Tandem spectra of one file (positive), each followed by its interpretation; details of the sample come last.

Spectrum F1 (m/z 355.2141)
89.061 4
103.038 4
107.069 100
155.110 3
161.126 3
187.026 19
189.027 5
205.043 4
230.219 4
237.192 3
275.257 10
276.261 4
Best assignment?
Best ion formula, uncertain: C16H35O6S+. This scan alone may not settle the call. Confidence 0.69. Elutes at 5.9 min.
Assigned peaks: 107.069: C4H11O3+; 187.026: C4H11O6S+ loss of C12H24; 275.257: C16H35O3+ loss of SO3
Candidates for C16H34O6S [M+H]+, with the chance of each: 2-(2-dodecoxyethoxy)ethyl hydrogen sulfate, CCCCCCCCCCCCOCCOCCOS(=O)(=O)O (0.24); dodecyl 2-(2-hydroxyethoxy)ethyl sulfate, CCCCCCCCCCCCOS(=O)(=O)OCCOCCO (0.09); other (0.67)

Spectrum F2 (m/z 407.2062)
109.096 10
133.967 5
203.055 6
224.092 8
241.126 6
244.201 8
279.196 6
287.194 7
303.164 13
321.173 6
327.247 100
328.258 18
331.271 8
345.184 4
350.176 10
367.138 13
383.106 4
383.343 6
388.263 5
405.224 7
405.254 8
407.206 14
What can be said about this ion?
Ion C17H36NaO7S+, likely [M+Na]+ of C17H36O7S; structure open. This scan alone may not settle the call. Confidence 0.87. Elutes at 5.7 min.
Assigned peaks: 303.164: C15H27O4S+ loss of C2H9NaO3; 321.173: C15H29O5S+ loss of C2H7NaO2; 327.247: C17H36NaO4+ loss of SO3; 407.206: C17H36NaO7S+ precursor
Candidates for C17H36O7S [M+Na]+, with the chance of each: 2-[2-(2-undecoxyethoxy)ethoxy]ethyl hydrogen sulfate, CCCCCCCCCCCOCCOCCOCCOS(=O)(=O)O (0.38); other (0.62)

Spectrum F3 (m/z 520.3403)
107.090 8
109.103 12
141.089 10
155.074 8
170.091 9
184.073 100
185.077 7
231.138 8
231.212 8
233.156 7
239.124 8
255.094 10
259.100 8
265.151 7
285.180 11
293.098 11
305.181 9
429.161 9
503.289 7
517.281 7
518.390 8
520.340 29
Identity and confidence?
Ion C26H51NO7P+, likely [M+H]+ of C26H50NO7P; structure open. Class: Glycerophospholipids. Confidence 0.73. Elutes at 5.6 min.
Assigned peaks: 184.073: C5H15NO4P+; 231.138: C15H19O2+; 520.340: C26H51NO7P+ precursor

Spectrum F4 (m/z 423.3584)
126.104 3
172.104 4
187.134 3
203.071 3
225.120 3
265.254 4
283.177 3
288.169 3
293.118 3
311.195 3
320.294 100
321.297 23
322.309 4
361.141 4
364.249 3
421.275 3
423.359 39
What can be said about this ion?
Best ion formula, uncertain: C25H47N2O3+. This scan alone may not settle the call. Confidence 0.74. Elutes at 5.7 min.
Assigned peaks: 320.294: C21H38NO+ loss of C4H9NO2; 423.359: C25H47N2O3+ precursor
Candidates, with the chance of each: CCCCCCC(O)CC=CCCCCCCCC(=O)NCCC[N+](C)(C)CC(=O)[O-] as [M+H-H2O]+ (0.27); CCCCCC=CCC=CCCCCCCCC(=O)NCCC[N+](C)(C)CC(=O)[O-] as [M+H]+ (0.06); other (0.67)

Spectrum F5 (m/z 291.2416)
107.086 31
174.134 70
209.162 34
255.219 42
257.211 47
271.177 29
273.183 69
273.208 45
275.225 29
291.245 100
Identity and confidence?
Composition C18H31N2O+; not identified further. This scan alone may not settle the call. Elutes at 5.8 min.

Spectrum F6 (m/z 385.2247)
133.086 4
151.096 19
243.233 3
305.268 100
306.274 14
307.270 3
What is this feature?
[M+H]+ of C17H36O7S; a weak lead is 2-[2-(2-undecoxyethoxy)ethoxy]ethyl hydrogen sulfate, CCCCCCCCCCCOCCOCCOCCOS(=O)(=O)O or something close to it. Confidence 0.62. Elutes at 5.6 min.
Assigned peaks: 133.086: C6H13O3+; 151.096: C6H15O4+; 305.268: C17H37O4+ loss of SO3
Candidates for C17H36O7S [M+H]+, with the chance of each: 2-[2-(2-undecoxyethoxy)ethoxy]ethyl hydrogen sulfate, CCCCCCCCCCCOCCOCCOCCOS(=O)(=O)O (0.62); other (0.38)

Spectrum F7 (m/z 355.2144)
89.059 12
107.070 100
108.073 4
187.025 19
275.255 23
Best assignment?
Best ion formula, uncertain: C16H35O6S+. This ion alone may not settle the call. Confidence 0.71. Elutes at 5.9 min.
Assigned peaks: 89.059: C4H9O2+; 107.070: C4H11O3+

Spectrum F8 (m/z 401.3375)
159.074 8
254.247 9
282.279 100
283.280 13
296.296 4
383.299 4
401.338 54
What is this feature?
Best ion formula, uncertain: C22H45N2O4+. Class: Carboxylic acids and derivatives. Confidence 0.54. Elutes at 5.8 min.
Assigned peaks: 254.247: C16H32NO+ loss of C6H13NO3; 282.279: C18H36NO+ loss of C4H9NO3; 296.296: C19H38NO+ loss of C3H7NO3; 401.338: C22H45N2O4+ precursor
Candidates for C22H44N2O4 [M+H]+, with the chance of each: CCCCCCCCCCCCCCCC(=O)NCCN(CCO)CC(=O)O (0.14); other (0.86)

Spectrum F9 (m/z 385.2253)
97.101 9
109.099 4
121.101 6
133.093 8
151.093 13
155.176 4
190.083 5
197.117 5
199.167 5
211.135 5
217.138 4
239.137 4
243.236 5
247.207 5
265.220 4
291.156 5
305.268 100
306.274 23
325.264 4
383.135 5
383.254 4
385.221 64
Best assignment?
Neutral losses: SO3 to 305.268. Low-mass fragments fit 121.101 C9H13+, 97.101 C7H13+. Formula: undetermined. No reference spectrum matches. Elutes at 5.6 min.

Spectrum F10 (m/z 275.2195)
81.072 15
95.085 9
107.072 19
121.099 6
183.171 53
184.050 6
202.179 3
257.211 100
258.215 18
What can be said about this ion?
Composition C15H31O4+; not identified further. This scan alone may not settle the call. Elutes at 5.8 min.

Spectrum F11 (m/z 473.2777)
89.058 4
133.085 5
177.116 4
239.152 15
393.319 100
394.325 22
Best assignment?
Best ion formula, uncertain: C21H45O9S+. This ion alone may not settle the call. Confidence 0.74. Elutes at 5.8 min.
Assigned peaks: 133.085: C6H13O3+; 393.319: C21H45O6+ loss of SO3

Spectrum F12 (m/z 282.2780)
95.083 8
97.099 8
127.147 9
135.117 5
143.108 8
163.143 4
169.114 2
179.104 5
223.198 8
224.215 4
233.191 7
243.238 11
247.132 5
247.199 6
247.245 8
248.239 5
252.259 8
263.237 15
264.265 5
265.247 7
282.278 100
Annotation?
Best ion formula, uncertain: C18H36NO+. Elutes at 5.6 min.

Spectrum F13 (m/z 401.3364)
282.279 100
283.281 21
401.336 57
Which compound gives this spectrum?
[M+H]+ of C22H44N2O4; a weak lead is CCCCCCCCCCCCCCCC(=O)NCCN(CCO)CC(=O)O or something close to it. Confidence 0.63. Elutes at 5.7 min.
Assigned peaks: 282.279: C18H36NO+ loss of C4H9NO3; 401.336: C22H45N2O4+ precursor
Candidates for C22H44N2O4 [M+H]+, with the chance of each: CCCCCCCCCCCCCCCC(=O)NCCN(CCO)CC(=O)O (0.63); other (0.37)

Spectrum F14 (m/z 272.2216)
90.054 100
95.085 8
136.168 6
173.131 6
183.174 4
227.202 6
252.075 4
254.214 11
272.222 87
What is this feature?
Likely 2-(dodecanoylamino)propanoic acid, CCCCCCCCCCCC(=O)NC(C)C(=O)O or a close isomer (C15H29NO3, [M+H]+). Class: Carboxylic acids and derivatives. Confidence 0.79. Elutes at 5.8 min.
Assigned peaks: 90.054: C3H8NO2+ loss of C12H22O; 95.085: C7H11+ loss of C8H19NO3; 173.131: C13H17+ loss of C2H13NO3; 183.174: C12H23O+ loss of C3H7NO2; 227.202: C14H27O2+ loss of CH3NO; 272.222: C15H30NO3+ precursor
Candidates for C15H29NO3 [M+H]+, with the chance of each: 2-(dodecanoylamino)propanoic acid, CCCCCCCCCCCC(=O)NC(C)C(=O)O (0.39); N-Dodecanoyl-N-methylglycine, CCCCCCCCCCCC(=O)N(C)CC(=O)O (0.17); other (0.44)

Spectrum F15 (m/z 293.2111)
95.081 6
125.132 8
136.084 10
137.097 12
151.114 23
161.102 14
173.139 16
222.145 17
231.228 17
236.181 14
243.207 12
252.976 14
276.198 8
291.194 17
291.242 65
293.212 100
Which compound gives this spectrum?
Best ion formula, uncertain: C18H29O3+. This scan alone may not settle the call. Much of the strong signal is not assigned to this ion. Elutes at 5.7 min.

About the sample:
Sample origin: Homo sapiens
Mass spectrometer: maXis
Preparation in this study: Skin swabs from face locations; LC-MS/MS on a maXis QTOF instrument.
Material: facial skin swab
Treatment: Colgate facial cleanser
Time: day 1, 8 hours after first use
Data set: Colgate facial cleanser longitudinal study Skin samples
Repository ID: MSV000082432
